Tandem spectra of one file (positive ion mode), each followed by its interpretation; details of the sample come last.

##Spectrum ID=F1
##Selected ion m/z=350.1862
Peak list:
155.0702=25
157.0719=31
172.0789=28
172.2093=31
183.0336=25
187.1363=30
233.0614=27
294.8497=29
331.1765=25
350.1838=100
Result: Tentative composition C21H24N3O2+. Eluted at 144 s.

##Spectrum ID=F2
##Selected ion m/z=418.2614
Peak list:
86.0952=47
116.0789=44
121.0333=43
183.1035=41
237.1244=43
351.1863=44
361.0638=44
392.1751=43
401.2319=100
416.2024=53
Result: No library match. Formula: undetermined. Neutral losses: NH3 to 401.2319. By mass alone: 86.0952 C5H12N+. Often a marker: 86.0952 (leucine or isoleucine immonium); isomers are possible. Eluted at 149 s.

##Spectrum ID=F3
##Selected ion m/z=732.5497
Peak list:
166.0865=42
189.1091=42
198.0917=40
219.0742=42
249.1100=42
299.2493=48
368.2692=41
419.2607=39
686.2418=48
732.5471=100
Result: Tentative composition C36H78NO13+. Another ion of the same compound would help confirm this. Eluted at 345 s.

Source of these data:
Organism or sample type: Homo sapiens
MS platform: maXis
Sample metadata: treatment: personal products resumed; time: week 9; material: skin swab, Arm; method: C18 positive ESI, maXis Q-TOF; clinical group: healthy
Data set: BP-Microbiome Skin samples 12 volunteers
